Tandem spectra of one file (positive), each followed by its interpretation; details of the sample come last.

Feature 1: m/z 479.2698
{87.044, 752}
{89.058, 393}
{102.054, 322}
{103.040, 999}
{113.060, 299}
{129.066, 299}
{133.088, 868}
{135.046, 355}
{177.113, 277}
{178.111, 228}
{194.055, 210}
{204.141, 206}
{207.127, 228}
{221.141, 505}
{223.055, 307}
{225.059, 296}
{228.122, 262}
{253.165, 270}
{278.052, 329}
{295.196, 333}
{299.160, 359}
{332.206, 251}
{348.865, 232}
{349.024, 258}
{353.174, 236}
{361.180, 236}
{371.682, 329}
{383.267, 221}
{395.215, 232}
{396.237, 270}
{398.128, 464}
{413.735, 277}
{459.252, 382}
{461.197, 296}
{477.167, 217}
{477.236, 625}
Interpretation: Small ions: 102.054 C4H8NO2+, 89.058 C4H9O2+, 87.044 C4H7O2+. Often a marker: 89.058 (polyethylene glycol unit); isomers are possible. Formula: undetermined. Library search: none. tR 3.4 min.

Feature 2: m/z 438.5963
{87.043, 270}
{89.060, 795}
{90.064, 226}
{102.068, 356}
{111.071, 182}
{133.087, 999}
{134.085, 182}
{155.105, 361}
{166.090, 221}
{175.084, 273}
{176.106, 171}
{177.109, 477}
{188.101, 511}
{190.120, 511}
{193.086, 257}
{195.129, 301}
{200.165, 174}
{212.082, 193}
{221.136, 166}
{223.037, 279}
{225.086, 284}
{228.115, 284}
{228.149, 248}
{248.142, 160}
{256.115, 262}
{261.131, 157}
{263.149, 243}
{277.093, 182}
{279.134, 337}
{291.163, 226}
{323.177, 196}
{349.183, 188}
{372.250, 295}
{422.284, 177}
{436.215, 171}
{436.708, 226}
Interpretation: Small ions: 89.060 C4H9O2+, 87.043 C4H7O2+. Often a marker: 89.060 (polyethylene glycol unit); isomers are possible. Formula: undetermined. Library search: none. tR 3.7 min.

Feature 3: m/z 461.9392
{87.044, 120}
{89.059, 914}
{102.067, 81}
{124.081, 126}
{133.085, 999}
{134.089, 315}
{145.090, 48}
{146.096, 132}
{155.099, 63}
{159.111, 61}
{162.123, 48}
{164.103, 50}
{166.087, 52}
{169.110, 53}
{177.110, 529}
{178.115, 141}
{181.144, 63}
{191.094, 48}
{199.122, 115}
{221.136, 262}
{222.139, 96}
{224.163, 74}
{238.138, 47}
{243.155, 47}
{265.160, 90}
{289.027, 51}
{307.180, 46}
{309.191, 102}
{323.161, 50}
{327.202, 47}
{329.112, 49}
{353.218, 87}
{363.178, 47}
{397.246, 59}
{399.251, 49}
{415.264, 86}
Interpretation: Small ions: 89.059 C4H9O2+, 87.044 C4H7O2+. Often a marker: 89.059 (polyethylene glycol unit); isomers are possible. Formula: undetermined. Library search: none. tR 3.7 min.

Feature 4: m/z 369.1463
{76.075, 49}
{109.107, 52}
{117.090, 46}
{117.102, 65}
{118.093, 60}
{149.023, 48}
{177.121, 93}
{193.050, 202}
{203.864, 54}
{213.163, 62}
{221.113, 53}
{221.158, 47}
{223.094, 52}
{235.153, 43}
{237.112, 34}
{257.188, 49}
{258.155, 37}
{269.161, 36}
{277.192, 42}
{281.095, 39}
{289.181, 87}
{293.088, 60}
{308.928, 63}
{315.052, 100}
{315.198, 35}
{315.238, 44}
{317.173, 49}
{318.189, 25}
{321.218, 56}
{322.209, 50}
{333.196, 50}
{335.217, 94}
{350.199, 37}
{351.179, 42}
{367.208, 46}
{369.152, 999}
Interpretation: Losses from the precursor: HPO3 to 289.181. Small ions: 117.102 C5H13N2O+, 76.075 C3H10NO+. Formula: undetermined. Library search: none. tR 3.7 min.

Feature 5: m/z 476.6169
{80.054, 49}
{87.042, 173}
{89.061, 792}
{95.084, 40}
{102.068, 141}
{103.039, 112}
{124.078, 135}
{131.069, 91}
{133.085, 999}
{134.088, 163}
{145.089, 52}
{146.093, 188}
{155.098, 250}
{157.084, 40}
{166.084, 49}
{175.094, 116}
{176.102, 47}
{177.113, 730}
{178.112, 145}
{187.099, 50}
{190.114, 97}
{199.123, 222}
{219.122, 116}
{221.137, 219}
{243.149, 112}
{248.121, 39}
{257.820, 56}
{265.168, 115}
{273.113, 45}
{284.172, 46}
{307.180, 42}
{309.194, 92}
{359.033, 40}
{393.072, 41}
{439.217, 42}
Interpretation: Small ions: 103.039 C4H7O3+, 89.061 C4H9O2+, 87.042 C4H7O2+. Often a marker: 89.061 (polyethylene glycol unit); isomers are possible. Formula: undetermined. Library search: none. tR 3.7 min.

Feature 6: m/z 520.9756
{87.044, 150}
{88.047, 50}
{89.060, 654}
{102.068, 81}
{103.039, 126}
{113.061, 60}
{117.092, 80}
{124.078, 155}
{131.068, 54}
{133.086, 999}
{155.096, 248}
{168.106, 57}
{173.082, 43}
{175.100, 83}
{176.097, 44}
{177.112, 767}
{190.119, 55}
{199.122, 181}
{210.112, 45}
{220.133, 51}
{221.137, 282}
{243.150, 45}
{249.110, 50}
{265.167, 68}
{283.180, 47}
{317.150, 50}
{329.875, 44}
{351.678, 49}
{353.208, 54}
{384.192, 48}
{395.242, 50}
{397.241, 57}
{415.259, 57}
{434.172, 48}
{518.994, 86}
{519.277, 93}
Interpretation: Small ions: 113.061 C6H9O2+, 89.060 C4H9O2+, 87.044 C4H7O2+. Often a marker: 89.060 (polyethylene glycol unit); isomers are possible. Formula: undetermined. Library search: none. tR 3.8 min.

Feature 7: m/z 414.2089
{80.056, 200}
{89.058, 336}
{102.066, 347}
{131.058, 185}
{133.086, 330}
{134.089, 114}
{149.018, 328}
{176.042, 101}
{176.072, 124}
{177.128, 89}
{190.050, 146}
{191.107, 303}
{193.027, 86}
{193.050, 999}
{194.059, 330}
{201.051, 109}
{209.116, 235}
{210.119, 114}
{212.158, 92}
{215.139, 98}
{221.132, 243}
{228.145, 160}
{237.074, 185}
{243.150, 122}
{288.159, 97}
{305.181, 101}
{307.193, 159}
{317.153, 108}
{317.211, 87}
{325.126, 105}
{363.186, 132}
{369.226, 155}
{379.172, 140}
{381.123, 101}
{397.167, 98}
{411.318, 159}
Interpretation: Losses from the precursor: H2O + NH3 to 379.172. Small ions: 89.058 C4H9O2+. Often a marker: 89.058 (polyethylene glycol unit); isomers are possible. Formula: undetermined. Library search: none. tR 3.8 min.

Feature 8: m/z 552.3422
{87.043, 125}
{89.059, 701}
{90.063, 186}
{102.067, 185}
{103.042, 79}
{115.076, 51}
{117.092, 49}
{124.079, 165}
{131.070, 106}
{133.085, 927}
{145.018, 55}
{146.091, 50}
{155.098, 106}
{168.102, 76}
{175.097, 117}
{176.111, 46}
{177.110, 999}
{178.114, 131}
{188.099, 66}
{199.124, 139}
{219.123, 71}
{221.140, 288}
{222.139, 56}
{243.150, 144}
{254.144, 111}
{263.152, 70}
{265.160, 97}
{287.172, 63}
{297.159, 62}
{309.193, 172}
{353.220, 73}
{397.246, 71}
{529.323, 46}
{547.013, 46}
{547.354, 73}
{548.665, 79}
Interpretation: Small ions: 89.059 C4H9O2+, 87.043 C4H7O2+. Often a marker: 89.059 (polyethylene glycol unit); isomers are possible. Formula: undetermined. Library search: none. tR 3.8 min.

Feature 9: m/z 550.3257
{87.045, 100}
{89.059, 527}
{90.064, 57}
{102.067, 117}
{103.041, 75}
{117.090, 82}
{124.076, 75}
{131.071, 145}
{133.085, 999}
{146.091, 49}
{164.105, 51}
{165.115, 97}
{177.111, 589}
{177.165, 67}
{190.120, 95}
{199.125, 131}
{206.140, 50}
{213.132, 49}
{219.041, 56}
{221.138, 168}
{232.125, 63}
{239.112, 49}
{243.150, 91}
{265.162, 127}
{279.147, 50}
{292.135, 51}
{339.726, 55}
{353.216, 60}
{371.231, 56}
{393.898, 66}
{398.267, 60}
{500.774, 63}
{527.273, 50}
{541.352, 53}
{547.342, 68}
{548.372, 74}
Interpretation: Small ions: 89.059 C4H9O2+, 87.045 C4H7O2+. Often a marker: 89.059 (polyethylene glycol unit); isomers are possible. Formula: undetermined. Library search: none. tR 3.9 min.

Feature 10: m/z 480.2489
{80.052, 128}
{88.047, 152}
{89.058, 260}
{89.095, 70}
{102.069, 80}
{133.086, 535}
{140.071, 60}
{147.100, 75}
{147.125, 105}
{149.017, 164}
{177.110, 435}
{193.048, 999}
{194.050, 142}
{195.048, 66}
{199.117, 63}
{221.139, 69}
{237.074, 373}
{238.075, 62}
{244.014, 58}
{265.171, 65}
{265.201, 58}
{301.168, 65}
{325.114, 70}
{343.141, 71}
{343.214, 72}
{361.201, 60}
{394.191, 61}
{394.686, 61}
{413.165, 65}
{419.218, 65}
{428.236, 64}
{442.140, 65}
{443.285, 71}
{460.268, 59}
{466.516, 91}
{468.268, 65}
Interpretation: Small ions: 147.125 C5H15N4O+, 89.095 C5H13O+, 89.058 C4H9O2+. Often a marker: 89.058 (polyethylene glycol unit); isomers are possible. Formula: undetermined. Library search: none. tR 3.9 min.

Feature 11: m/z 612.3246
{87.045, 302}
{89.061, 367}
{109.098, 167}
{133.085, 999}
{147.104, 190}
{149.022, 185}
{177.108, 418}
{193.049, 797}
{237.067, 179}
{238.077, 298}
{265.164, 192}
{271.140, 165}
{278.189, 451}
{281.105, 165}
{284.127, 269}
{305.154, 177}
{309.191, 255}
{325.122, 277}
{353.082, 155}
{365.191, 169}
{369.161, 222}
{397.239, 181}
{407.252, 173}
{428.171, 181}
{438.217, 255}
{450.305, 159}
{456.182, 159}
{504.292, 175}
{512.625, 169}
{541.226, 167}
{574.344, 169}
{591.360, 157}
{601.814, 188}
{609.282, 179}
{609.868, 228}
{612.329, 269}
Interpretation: Small ions: 89.061 C4H9O2+, 87.045 C4H7O2+. Often a marker: 89.061 (polyethylene glycol unit); isomers are possible. Formula: undetermined. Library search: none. tR 4.1 min.

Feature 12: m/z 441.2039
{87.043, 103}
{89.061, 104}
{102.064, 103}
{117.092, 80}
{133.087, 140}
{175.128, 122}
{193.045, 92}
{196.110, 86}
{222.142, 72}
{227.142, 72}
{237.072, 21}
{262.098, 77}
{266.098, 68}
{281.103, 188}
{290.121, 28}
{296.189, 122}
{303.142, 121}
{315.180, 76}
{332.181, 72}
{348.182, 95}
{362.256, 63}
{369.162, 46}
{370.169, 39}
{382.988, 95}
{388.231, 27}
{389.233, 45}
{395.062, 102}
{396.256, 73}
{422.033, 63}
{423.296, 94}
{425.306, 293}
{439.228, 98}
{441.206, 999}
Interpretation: Small ions: 102.064 C3H8N3O+, 89.061 C4H9O2+, 87.043 C4H7O2+. Often a marker: 89.061 (polyethylene glycol unit); isomers are possible. Formula: undetermined. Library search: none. tR 4.1 min.

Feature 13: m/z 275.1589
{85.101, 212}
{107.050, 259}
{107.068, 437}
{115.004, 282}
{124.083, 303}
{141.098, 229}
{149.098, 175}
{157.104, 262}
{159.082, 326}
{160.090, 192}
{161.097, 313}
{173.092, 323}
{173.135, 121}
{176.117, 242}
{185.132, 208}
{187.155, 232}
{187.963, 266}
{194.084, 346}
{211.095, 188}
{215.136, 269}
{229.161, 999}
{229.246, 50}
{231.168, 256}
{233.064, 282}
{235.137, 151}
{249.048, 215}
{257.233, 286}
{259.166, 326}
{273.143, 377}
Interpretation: Losses from the precursor: CO2 to 231.168, C2H4O2 to 215.136. Small ions: 107.068 C4H11O3+, 85.101 C6H13+. Formula: undetermined. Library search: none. tR 4.3 min.

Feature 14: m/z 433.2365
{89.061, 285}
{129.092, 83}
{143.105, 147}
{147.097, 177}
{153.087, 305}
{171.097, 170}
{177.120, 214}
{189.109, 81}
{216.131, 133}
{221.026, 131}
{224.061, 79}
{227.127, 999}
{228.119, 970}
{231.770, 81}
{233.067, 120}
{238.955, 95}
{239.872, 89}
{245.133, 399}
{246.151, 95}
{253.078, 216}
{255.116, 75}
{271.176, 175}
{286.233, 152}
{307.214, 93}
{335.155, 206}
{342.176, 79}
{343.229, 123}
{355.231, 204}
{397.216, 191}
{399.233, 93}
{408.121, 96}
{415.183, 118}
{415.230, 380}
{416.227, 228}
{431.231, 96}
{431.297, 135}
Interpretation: Losses from the precursor: 2 H2O to 397.216. Small ions: 89.061 C4H9O2+. Often a marker: 89.061 (polyethylene glycol unit); isomers are possible. Formula: undetermined. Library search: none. tR 4.4 min.

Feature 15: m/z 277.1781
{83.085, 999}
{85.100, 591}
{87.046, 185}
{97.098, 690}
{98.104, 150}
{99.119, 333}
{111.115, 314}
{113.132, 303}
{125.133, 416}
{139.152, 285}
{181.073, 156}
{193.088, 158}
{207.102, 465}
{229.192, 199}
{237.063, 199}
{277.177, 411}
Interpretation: Best ion formula, uncertain: C17H25O3+. A better scan would help confirm this. tR 4.9 min.
Assigned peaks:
  277.177 C17H25O3+ (precursor)
  207.102 C12H15O3+ loss of C5H10
  125.133 C9H17+
  113.132 C8H17+
  111.115 C8H15+
  87.046 C4H7O2+
  85.100 C6H13+
  83.085 C6H11+
Chance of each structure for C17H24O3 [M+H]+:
  cyclandelate, CC1CC(OC(=O)C(O)c2ccccc2)CC(C)(C)C1 (0.13)
  none of these (0.87)

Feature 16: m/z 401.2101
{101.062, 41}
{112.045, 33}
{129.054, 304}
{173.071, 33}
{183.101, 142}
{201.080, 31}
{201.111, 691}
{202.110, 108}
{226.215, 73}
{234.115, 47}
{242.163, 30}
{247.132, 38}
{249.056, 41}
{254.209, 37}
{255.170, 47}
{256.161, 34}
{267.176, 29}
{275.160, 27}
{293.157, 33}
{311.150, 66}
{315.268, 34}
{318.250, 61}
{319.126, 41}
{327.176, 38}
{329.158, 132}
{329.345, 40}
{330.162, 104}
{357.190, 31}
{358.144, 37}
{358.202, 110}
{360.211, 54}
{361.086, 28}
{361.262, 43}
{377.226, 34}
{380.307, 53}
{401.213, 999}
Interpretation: Best ion formula, uncertain: C22H34KO4+. This ion alone may not settle the call. tR 5.1 min.
Assigned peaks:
  401.213 C22H34KO4+ (precursor)
  327.176 C19H28KO2+ loss of C3H6O2
  267.176 C19H23O+
  255.170 C13H28KO2+
  247.132 C15H19O3+
  201.111 C10H17O4+
  183.101 C10H15O3+
  173.071 C10H14K+
  129.054 C6H9O3+

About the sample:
Sample origin: Homo sapiens
Acquired on: maXis
Preparation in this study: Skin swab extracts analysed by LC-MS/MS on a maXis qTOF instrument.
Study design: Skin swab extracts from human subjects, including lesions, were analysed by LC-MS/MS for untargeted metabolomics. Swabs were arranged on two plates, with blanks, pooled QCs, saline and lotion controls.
Material: skin swab extract
Data set: skin swabs
MassIVE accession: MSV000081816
